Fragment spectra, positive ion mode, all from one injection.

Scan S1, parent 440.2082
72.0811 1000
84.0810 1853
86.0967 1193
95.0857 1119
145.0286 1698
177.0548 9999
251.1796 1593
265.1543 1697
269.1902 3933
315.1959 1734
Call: Low-mass fragments fit 95.0857 C7H11+, 86.0967 C5H12N+, 84.0810 C5H10N+, 72.0811 C4H10N+. Possible markers: 84.0810 (lysine or pipecolate immonium). RT 3.3 min.

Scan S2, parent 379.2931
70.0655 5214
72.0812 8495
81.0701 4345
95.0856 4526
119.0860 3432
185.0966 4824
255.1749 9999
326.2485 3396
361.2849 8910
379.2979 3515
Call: Ion C22H39N2O3+, likely [M+H]+ of C22H38N2O3; structure open. Estimated probability 0.86. RT 4.6 min.
Assigned peaks: 70.0655 = C4H8N+; 72.0812 = C4H10N+; 81.0701 = C6H9+; 95.0856 = C7H11+; 119.0860 = C9H11+; 185.0966 = C13H13O+; 326.2485 = C22H32NO+; 361.2849 = C22H37N2O2+; 379.2979 = C22H39N2O3+ precursor

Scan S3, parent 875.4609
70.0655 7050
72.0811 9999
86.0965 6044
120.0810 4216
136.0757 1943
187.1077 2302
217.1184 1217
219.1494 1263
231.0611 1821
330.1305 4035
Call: Low-mass fragments fit 120.0810 C8H10N+, 86.0965 C5H12N+, 72.0811 C4H10N+, 70.0655 C4H8N+. Possible markers: 120.0810 (phenylalanine immonium), 86.0965 (leucine or isoleucine immonium), 70.0655 (proline immonium). RT 3.0 min.

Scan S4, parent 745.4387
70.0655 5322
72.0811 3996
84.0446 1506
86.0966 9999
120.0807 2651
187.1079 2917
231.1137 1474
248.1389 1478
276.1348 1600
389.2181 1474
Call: Low-mass fragments fit 120.0807 C8H10N+, 86.0966 C5H12N+, 84.0446 C4H6NO+, 72.0811 C4H10N+, 70.0655 C4H8N+. Possible markers: 120.0807 (phenylalanine immonium), 86.0966 (leucine or isoleucine immonium), 84.0446 (glutamate or glutamine fragment). RT 2.9 min.

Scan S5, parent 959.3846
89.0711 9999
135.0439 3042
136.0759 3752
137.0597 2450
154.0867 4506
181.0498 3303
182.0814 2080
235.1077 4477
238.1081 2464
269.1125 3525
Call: Low-mass fragments fit 154.0867 C8H12NO2+, 89.0711 C3H9N2O+. RT 1.7 min.

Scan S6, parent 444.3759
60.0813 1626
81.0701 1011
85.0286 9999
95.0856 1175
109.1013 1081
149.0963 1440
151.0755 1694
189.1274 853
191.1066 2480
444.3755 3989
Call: Low-mass fragments fit 109.1013 C8H13+, 95.0856 C7H11+, 85.0286 C4H5O2+, 81.0701 C6H9+, 60.0813 C3H10N+. Possible markers: 85.0286 (the acylcarnitine marker). RT 4.8 min.

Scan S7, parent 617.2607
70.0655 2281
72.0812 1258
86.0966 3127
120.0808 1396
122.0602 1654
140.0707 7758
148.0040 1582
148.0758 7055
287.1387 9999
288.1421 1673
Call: Ion C33H37N4O8+, likely [M+H]+ of C33H36N4O8; structure open. Estimated probability 0.76. RT 3.0 min.
Assigned peaks: 70.0655 = C4H8N+; 72.0812 = C4H10N+; 86.0966 = C5H12N+; 120.0808 = C8H10N+; 122.0602 = C7H8NO+; 140.0707 = C7H10NO2+; 148.0758 = C9H10NO+; 287.1387 = C16H19N2O3+

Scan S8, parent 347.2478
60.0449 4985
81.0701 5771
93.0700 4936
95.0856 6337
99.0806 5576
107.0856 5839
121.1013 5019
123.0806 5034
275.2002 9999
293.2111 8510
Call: Low-mass fragments fit 121.1013 C9H13+, 107.0856 C8H11+, 95.0856 C7H11+, 93.0700 C7H9+, 81.0701 C6H9+, 60.0449 C2H6NO+. RT 3.1 min.

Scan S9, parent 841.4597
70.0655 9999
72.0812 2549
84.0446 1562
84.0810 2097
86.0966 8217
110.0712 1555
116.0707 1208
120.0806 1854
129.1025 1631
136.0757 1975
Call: Low-mass fragments fit 120.0806 C8H10N+, 116.0707 C5H10NO2+, 86.0966 C5H12N+, 84.0810 C5H10N+, 84.0446 C4H6NO+, 72.0812 C4H10N+, 70.0655 C4H8N+. Possible markers: 120.0806 (phenylalanine immonium), 86.0966 (leucine or isoleucine immonium), 84.0810 (lysine or pipecolate immonium). RT 2.7 min.

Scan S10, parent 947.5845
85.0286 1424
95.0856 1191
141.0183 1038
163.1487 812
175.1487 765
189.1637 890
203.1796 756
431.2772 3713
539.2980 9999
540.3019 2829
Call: Low-mass fragments fit 163.1487 C12H19+, 95.0856 C7H11+, 85.0286 C4H5O2+. RT 4.3 min.

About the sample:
Sample origin: Mus musculus
Mass spectrometer: Q Exactive
Study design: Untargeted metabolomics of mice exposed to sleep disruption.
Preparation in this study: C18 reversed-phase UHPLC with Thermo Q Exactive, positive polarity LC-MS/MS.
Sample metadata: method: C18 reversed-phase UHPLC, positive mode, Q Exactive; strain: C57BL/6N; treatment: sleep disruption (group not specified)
Dataset: ONR MouseStudy
